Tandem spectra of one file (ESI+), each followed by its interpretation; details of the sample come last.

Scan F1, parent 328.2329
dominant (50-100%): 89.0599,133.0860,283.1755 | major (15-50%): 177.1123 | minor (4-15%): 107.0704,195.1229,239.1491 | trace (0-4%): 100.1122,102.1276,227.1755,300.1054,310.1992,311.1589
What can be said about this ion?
Tentatively CCOCCOCCOCCOCCOCCOCCO (C14H30O7, [M+NH4]+). Likely class: Organooxygen compounds. Confidence 0.63. Eluted at 177 s.
Assigned peaks: 89.0599 = C4H9O2+ | 107.0704 = C4H11O3+ | 133.0860 = C6H13O3+ | 177.1123 = C8H17O4+ | 195.1229 = C8H19O5+ | 239.1491 = C10H23O6+ (loss of C4H11NO) | 283.1755 = C12H27O7+ (loss of C2H7N)
Structure candidates for C14H30O7 [M+NH4]+, most likely first: CCOCCOCCOCCOCCOCCOCCO: 0.63 | something else: 0.37

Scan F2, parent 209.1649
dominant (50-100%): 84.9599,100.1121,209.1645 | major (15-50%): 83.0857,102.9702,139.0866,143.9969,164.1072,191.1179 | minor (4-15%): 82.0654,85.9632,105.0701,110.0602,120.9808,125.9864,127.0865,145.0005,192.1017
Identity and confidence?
Ion formula C12H21N2O+; adduct and structure open. Eluted at 179 s.

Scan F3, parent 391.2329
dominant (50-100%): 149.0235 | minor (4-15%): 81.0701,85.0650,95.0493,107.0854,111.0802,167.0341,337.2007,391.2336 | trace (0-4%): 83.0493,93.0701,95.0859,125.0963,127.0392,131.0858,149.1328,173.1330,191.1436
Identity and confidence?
Tentative composition C19H35O8+. The call may need more than this one scan. Confidence 0.51. Eluted at 195 s.
Assigned peaks: 81.0701 = C6H9+ | 85.0650 = C5H9O+ | 95.0493 = C6H7O+ | 107.0854 = C8H11+ | 111.0802 = C7H11O+ | 149.0235 = C8H5O3+ | 167.0341 = C8H7O4+ | 337.2007 = C19H29O5+ (loss of 3 H2O) | 391.2336 = C19H35O8+ precursor

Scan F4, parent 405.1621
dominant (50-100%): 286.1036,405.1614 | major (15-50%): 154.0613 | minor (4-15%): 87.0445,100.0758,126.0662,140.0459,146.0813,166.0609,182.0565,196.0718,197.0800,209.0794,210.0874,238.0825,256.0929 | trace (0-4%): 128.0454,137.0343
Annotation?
Fragments with one fitting formula: 154.0613 C6H8N3O2+, 146.0813 C6H12NO3+, 126.0662 C5H8N3O+. Ranked ion formulas (unconfirmed): C15H25N4O9+, score 0.14. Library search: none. Eluted at 183 s.

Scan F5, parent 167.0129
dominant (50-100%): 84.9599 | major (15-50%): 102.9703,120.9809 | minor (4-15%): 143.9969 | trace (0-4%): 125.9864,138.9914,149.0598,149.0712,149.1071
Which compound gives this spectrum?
Reads as inorganic or metal-containing ion. Confidence 0.80. Eluted at 167 s.

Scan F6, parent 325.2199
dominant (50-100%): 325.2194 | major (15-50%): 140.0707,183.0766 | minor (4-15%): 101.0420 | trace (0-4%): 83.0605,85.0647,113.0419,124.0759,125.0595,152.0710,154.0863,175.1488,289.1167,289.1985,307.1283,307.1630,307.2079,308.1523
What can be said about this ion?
Fragments with one fitting formula: 125.0595 C7H9O2+, 124.0759 C7H10NO+, 85.0647 C5H9O+, 83.0605 C4H7N2+. Formula: undetermined. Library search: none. Eluted at 203 s.

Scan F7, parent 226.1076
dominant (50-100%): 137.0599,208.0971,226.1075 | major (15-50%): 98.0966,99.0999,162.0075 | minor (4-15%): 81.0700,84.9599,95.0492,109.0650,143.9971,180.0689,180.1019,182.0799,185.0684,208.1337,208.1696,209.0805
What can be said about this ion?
Likely formula C11H15NO4 ([M+H]+, ion C11H16NO4+). Confidence 0.85. Eluted at 188 s.
Assigned peaks: 81.0700 = C6H9+ | 95.0492 = C6H7O+ | 98.0966 = C6H12N+ | 109.0650 = C7H9O+ | 137.0599 = C8H9O2+ (loss of C3H7NO2) | 180.1019 = C10H14NO2+ (loss of CH2O2) | 208.0971 = C11H14NO3+ (loss of H2O) | 209.0805 = C11H13O4+ (loss of NH3) | 226.1075 = C11H16NO4+ precursor

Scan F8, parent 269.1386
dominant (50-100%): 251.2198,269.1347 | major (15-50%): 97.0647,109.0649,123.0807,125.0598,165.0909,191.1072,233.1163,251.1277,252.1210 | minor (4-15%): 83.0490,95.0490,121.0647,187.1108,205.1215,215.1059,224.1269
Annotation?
Precursor loses H2O to 251.1277, 3 H2O to 215.1059, CH2O2 + H2O to 205.1215, C6H10O4 to 123.0807. Fragments with one fitting formula: 125.0598 C7H9O2+, 123.0807 C8H11O+, 121.0647 C8H9O+, 109.0649 C7H9O+, 97.0647 C6H9O+, 95.0490 C6H7O+, 83.0490 C5H7O+. Formula: undetermined. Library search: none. Eluted at 207 s.

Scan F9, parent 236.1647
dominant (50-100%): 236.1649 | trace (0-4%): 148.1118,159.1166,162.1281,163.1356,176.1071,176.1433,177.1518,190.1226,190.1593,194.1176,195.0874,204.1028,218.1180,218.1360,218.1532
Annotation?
Tentative composition C14H22NO2+. Confidence 0.67. Eluted at 198 s.
Assigned peaks: 148.1118 = C10H14N+ (loss of C4H8O2) | 159.1166 = C12H15+ (loss of C2H7NO2) | 162.1281 = C11H16N+ (loss of C3H6O2) | 163.1356 = C11H17N+• | 176.1071 = C11H14NO+ (loss of C3H8O) | 176.1433 = C12H18N+ (loss of C2H4O2) | 177.1518 = C12H19N+• | 190.1226 = C12H16NO+ (loss of C2H6O) | 190.1593 = C13H20N+ (loss of CH2O2) | 194.1176 = C11H16NO2+ (loss of C3H6) | 218.1532 = C14H20NO+ (loss of H2O) | 236.1649 = C14H22NO2+ precursor

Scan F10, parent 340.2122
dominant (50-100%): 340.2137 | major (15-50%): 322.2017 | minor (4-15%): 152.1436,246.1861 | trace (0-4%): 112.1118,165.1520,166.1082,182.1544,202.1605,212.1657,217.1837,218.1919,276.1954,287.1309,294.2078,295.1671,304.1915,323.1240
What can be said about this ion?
Likely formula C18H29NO5 ([M+H]+, ion C18H30NO5+). Confidence 0.70. Eluted at 188 s.
Assigned peaks: 152.1436 = C10H18N+ | 246.1861 = C16H24NO+ (loss of C2H6O4) | 276.1954 = C17H26NO2+ (loss of CH2O2 + H2O) | 322.2017 = C18H28NO4+ (loss of H2O) | 340.2137 = C18H30NO5+ precursor

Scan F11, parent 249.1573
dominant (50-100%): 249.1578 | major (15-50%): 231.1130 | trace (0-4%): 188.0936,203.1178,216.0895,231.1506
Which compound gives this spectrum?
Tentative composition C12H22N2NaO2+. Another ion of the same compound would help confirm this. Eluted at 179 s.

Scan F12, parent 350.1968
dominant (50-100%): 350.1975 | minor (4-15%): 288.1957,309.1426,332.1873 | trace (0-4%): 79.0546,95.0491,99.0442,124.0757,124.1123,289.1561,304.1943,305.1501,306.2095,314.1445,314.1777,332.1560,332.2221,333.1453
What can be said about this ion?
Tentative composition C19H28NO5+. A better scan would help confirm this. Eluted at 187 s.

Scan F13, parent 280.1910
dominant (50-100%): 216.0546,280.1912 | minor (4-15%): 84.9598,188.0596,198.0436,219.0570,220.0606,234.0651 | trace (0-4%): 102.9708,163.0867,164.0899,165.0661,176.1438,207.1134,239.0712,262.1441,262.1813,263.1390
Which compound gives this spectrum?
Tentative composition C16H26NO3+. A better scan would help confirm this. Eluted at 162 s.

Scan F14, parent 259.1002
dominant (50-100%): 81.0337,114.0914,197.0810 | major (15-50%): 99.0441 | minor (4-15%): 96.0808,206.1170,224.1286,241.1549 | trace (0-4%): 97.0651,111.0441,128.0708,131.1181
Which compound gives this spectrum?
Fragments with one fitting formula: 99.0441 C5H7O2+, 81.0337 C5H5O+. Formula: undetermined. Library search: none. Eluted at 170 s.

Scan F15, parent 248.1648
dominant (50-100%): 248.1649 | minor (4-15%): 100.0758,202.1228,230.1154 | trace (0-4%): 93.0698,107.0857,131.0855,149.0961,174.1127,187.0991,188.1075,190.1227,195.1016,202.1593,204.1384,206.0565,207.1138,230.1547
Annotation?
Ion formula C15H22NO2+; adduct and structure open. Confidence 1.00. Eluted at 193 s.
Assigned peaks: 100.0758 = C5H10NO+ | 107.0857 = C8H11+ | 131.0855 = C10H11+ | 149.0961 = C10H13O+ (loss of C5H9NO) | 188.1075 = C12H14NO+ (loss of C3H8O) | 190.1227 = C12H16NO+ (loss of C3H6O) | 202.1228 = C13H16NO+ (loss of C2H6O) | 202.1593 = C14H20N+ (loss of CH2O2) | 204.1384 = C13H18NO+ (loss of C2H4O) | 230.1547 = C15H20NO+ (loss of H2O) | 248.1649 = C15H22NO2+ precursor

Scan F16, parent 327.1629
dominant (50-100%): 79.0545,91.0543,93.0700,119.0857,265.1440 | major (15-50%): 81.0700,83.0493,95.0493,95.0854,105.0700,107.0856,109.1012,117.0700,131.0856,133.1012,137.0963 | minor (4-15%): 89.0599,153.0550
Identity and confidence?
Ranked ion formulas (unconfirmed): C17H27O4S+, score 0.78. Top candidate: [M+H]+ of C17H26O4S. Under C17H27O4S+: assigned ions: 265.1440 C15H21O4+, 153.0550 C8H9O3+, 137.0963 C9H13O+, 133.1012 C10H13+, 131.0856 C10H11+, 119.0857 C9H11+, 117.0700 C9H9+, 109.1012 C8H13+, 107.0856 C8H11+, 105.0700 C8H9+, 95.0854 C7H11+, 95.0493 C6H7O+, 93.0700 C7H9+, 91.0543 C7H7+, 83.0493 C5H7O+, 81.0700 C6H9+, 79.0545 C6H7+. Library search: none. Eluted at 201 s.

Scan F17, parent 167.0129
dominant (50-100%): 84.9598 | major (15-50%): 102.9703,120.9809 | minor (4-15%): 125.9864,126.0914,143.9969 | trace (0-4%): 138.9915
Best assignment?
Reads as inorganic or metal-containing ion. Confidence 0.80. Eluted at 197 s.

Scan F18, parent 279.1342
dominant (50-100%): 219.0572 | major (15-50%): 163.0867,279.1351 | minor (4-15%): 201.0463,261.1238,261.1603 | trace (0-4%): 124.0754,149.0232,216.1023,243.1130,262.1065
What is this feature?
Ion formula C14H19N2O4+; adduct and structure open. A better scan would help confirm this. Eluted at 165 s.

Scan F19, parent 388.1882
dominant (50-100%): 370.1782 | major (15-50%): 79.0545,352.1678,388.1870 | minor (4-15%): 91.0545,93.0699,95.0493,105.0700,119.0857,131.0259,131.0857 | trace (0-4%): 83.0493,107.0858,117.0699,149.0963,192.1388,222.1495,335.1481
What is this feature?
Precursor loses H2O to 370.1782, 2 H2O to 352.1678. Ranked ion formulas (unconfirmed): C18H31NO6P+, score 0.73; C19H31ClNO5+, score 0.09. Top candidate: [M+H]+ of C18H30NO6P. Under C18H31NO6P+: fragment formulas: 370.1782 C18H29NO5P+, 352.1678 C18H27NO4P+, 131.0857 C10H11+, 119.0857 C9H11+, 105.0700 C8H9+, 95.0493 C6H7O+, 93.0699 C7H9+, 91.0545 C7H7+, 79.0545 C6H7+. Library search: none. Eluted at 200 s.

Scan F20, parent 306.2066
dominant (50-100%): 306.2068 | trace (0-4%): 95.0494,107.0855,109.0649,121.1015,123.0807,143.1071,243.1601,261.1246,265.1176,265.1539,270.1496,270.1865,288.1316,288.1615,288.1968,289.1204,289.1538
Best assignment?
Tentative composition C18H28NO3+. Eluted at 197 s.

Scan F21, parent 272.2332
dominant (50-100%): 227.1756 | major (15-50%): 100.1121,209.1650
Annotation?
Precursor loses C2H7N to 227.1756. Ranked ion formulas (unconfirmed): C14H30N3O2+, score 0.84. Top candidate: [M+H]+ of C14H29N3O2. Under C14H30N3O2+: fragment formulas: 227.1756 C12H23N2O2+, 209.1650 C12H21N2O+, 100.1121 C6H14N+. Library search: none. Eluted at 180 s.

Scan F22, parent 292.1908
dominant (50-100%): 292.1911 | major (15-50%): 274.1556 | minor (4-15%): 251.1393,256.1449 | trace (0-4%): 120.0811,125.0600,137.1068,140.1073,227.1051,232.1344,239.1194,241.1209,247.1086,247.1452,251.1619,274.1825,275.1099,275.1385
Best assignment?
Tentative composition C17H26NO3+. Eluted at 179 s.

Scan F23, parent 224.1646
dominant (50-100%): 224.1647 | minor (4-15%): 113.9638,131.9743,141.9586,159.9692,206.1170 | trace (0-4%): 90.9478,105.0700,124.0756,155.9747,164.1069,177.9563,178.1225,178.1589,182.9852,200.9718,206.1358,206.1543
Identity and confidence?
Ion formula C13H22NO2+; adduct and structure open. A better scan would help confirm this. Eluted at 169 s.

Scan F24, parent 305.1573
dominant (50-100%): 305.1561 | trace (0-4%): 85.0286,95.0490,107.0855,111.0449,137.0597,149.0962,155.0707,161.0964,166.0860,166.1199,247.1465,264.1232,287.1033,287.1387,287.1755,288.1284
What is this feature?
Tentative composition C12H26NaO7+. Another ion of the same compound would help confirm this. Eluted at 177 s.

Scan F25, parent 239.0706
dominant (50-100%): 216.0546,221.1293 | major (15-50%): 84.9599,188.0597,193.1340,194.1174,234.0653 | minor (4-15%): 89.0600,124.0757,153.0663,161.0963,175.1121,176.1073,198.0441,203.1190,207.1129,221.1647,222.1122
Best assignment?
Fragments with one fitting formula: 124.0757 C7H10NO+, 89.0600 C4H9O2+. Formula: undetermined. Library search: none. Eluted at 163 s.

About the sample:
Source given for the study: environmental samples
Acquired on: Q Exactive
Extract: solid phase extraction (PPL), methanol
Material: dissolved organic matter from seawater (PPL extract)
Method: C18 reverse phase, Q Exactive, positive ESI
Study: Lab ETNP 2017 and 2018
Keywords: DOM, marine metabolomes
